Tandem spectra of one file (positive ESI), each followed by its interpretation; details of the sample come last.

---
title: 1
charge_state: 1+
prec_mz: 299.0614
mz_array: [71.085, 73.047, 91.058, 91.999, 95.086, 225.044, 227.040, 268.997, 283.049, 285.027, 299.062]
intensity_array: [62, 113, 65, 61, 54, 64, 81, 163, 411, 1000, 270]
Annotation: By mass alone: 95.086 C7H11+, 71.085 C5H11+. RT = 13.3 min

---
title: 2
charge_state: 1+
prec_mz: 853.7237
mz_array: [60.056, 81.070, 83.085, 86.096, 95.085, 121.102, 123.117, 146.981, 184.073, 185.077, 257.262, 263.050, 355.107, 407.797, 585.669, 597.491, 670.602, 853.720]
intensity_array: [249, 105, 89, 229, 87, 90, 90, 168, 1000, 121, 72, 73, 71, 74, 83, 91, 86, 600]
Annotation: By mass alone: 123.117 C9H15+, 95.085 C7H11+, 86.096 C5H12N+, 83.085 C6H11+, 81.070 C6H9+. RT = 13.2 min

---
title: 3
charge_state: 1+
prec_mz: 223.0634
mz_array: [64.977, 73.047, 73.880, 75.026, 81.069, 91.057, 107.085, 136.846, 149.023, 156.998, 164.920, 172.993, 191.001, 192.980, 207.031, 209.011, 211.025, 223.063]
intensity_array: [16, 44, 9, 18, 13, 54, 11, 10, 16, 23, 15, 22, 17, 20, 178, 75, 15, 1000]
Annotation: Likely siloxane background ion. (p = 0.95). RT = 13.1 min

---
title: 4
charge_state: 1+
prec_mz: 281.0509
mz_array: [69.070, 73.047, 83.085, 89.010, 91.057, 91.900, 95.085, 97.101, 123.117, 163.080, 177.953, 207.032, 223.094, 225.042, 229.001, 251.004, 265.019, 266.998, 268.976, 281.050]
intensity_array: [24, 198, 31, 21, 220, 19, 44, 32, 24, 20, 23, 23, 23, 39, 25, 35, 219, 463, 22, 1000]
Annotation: Likely siloxane background ion. (p = 0.95). RT = 13.3 min

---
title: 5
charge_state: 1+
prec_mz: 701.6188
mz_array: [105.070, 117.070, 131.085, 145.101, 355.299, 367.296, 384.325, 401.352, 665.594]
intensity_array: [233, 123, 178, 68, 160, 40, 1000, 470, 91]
label: ["C8H9+", "C9H9+", "C10H11+", "C11H13+", "C25H39O+", "C21H39N2O3+", "C26H42NO+", "C26H45N2O+", "C44H77N2O2+ loss of 2 H2O"]
Annotation: Best ion formula, uncertain: C44H81N2O4+. (p = 0.67). RT = 13.2 min.
Candidates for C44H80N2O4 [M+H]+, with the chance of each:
- CCCCCCC(O)CCCCCCCCCCC(=O)NCc1cccc(CNC(=O)CCCCCCCCCCC(O)CCCCCC)c1 (0.47)
- not listed (0.53)

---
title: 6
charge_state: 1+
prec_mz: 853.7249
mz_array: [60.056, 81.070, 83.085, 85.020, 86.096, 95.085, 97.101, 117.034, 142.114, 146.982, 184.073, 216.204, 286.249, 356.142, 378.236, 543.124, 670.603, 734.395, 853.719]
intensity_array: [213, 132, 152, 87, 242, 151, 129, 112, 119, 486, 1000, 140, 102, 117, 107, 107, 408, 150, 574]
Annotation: By mass alone: 97.101 C7H13+, 95.085 C7H11+, 86.096 C5H12N+, 83.085 C6H11+, 81.070 C6H9+. RT = 13.1 min

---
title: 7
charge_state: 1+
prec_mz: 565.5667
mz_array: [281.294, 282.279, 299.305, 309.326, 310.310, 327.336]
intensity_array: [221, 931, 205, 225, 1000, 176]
label: ["C18H37N2+", "C18H36NO+", "C18H39N2O+", "C20H41N2+", "C20H40NO+", "C20H43N2O+"]
Annotation: Likely N-[2-(hexadecanoylamino)ethyl]octadecanamide, CCCCCCCCCCCCCCCCCC(=O)NCCNC(=O)CCCCCCCCCCCCCCC or a close isomer (C36H72N2O2, [M+H]+). Class: Fatty Acyls. (p = 0.73). RT = 13.3 min.
Candidates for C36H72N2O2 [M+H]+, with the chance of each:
- N-[2-(hexadecanoylamino)ethyl]octadecanamide, CCCCCCCCCCCCCCCCCC(=O)NCCNC(=O)CCCCCCCCCCCCCCC (0.73)
- not listed (0.27)

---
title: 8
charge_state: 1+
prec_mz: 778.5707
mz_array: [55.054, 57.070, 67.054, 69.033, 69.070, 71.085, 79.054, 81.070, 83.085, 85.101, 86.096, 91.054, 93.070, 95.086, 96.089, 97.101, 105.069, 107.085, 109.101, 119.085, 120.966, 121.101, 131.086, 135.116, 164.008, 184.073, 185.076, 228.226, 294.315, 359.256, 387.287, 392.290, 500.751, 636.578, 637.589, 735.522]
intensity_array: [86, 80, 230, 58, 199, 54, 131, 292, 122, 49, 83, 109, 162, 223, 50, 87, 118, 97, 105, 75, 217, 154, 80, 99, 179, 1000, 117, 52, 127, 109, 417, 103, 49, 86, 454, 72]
label: ["C4H7+", "C4H9+", "C5H7+", "C4H5O+", "C5H9+", "C5H11+", "C6H7+", "C6H9+", "C6H11+", "C6H13+", "C5H12N+", "C7H7+", "C7H9+", "C7H11+", null, "C7H13+", "C8H9+", "C8H11+", "C8H13+", "C9H11+", null, "C9H13+", "C10H11+", "C10H15+", null, "C5H15NO4P+", null, null, "C20H40N+", "C23H35O3+", "C25H39O3+", "C20H43NO4P+", null, null, "C44H77O2+ loss of CH4NO5P", null]
Annotation: Best ion formula, uncertain: C45H81NO7P+. (p = 0.58). RT = 13.1 min

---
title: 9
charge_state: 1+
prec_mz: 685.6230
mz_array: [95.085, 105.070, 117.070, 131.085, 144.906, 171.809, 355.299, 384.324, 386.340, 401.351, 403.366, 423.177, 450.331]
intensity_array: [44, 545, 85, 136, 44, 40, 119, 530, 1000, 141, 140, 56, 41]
label: ["C7H11+", "C8H9+", "C9H9+", "C10H11+", null, null, "C25H39O+", "C26H42NO+", "C26H44NO+", "C26H45N2O+", "C26H47N2O+", null, null]
Annotation: Best ion formula, uncertain: C44H81N2O3+. (p = 0.67). RT = 13.2 min.
Candidates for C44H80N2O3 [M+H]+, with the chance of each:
- CCCCCCCCCCCCCCCCCC(=O)NCc1cccc(CNC(=O)CCCCCCCCCCC(O)CCCCCC)c1 (0.15)
- CCCCCCCCCCCCCCCCCC(=O)NCc1ccc(CNC(=O)CCCCCCCCCCC(O)CCCCCC)cc1 (in silico) (0.04)
- not listed (0.81)

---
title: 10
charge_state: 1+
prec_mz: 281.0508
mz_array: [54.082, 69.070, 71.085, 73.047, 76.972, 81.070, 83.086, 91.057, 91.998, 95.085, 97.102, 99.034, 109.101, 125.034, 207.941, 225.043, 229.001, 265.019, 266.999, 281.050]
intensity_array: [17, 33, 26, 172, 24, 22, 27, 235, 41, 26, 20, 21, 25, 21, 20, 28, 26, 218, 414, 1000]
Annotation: Likely siloxane background ion. (p = 0.95). RT = 13.1 min

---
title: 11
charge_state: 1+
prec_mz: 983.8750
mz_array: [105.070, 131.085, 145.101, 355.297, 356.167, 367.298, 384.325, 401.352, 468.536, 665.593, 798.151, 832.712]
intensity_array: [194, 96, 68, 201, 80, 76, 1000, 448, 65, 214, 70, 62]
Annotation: By mass alone: 145.101 C11H13+, 131.085 C10H11+, 105.070 C8H9+. RT = 13.2 min

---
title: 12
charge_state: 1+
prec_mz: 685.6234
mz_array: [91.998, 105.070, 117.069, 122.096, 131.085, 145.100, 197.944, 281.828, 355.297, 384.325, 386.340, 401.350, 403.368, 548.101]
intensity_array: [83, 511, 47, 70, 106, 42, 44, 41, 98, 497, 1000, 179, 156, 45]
label: [null, "C8H9+", "C9H9+", "C8H12N+", "C10H11+", "C11H13+", null, null, "C25H39O+", "C26H42NO+", "C26H44NO+", "C26H45N2O+", "C26H47N2O+", null]
Annotation: Best ion formula, uncertain: C44H81N2O3+. (p = 0.67). RT = 13.0 min.
Candidates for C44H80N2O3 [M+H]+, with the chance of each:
- CCCCCCCCCCCCCCCCCC(=O)NCc1cccc(CNC(=O)CCCCCCCCCCC(O)CCCCCC)c1 (0.15)
- CCCCCCCCCCCCCCCCCC(=O)NCc1ccc(CNC(=O)CCCCCCCCCCC(O)CCCCCC)cc1 (in silico) (0.04)
- not listed (0.81)

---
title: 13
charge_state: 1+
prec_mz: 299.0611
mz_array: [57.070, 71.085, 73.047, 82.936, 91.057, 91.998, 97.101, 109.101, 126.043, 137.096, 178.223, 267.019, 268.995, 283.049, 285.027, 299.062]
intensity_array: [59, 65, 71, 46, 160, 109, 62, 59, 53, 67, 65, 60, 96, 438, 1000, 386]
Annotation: By mass alone: 97.101 C7H13+, 71.085 C5H11+, 57.070 C4H9+. RT = 13.1 min

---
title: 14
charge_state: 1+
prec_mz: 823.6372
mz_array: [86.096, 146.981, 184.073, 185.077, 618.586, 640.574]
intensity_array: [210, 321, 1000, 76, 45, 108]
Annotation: Lipid PC O-40:5 (C48H88NO7P, [M+H]+); chains and positions are not fixed. What was isolated is the M+1 isotope of that ion. (p = 0.92). RT = 13.0 min

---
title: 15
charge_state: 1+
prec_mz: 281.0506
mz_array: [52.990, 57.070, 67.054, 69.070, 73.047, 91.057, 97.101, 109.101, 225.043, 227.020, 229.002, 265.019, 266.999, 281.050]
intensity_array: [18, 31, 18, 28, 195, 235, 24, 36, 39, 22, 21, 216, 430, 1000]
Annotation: Likely siloxane background ion. (p = 0.95). RT = 13.0 min

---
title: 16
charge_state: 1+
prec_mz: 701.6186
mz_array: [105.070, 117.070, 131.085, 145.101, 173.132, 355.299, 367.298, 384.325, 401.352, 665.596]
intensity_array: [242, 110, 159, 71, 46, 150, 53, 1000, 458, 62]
label: ["C8H9+", "C9H9+", "C10H11+", "C11H13+", "C13H17+", "C25H39O+", "C26H39O+", "C26H42NO+", "C26H45N2O+", "C44H77N2O2+ loss of 2 H2O"]
Annotation: Best ion formula, uncertain: C44H81N2O4+. Class: Fatty Acyls. (p = 0.67). RT = 13.1 min.
Candidates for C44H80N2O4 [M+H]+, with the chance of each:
- CCCCCCC(O)CCCCCCCCCCC(=O)NCc1cccc(CNC(=O)CCCCCCCCCCC(O)CCCCCC)c1 (0.47)
- not listed (0.53)

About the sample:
Source: Homo sapiens
Mass spectrometer: Thermo Q Exactive Orbitrap
Sample: strain: A549; material: lung cancer cells; method: reversed phase C18, positive mode; time: 24 hours; genotype: wild type; treatment: 10pc FBS and [U-13C6] glucose
Project: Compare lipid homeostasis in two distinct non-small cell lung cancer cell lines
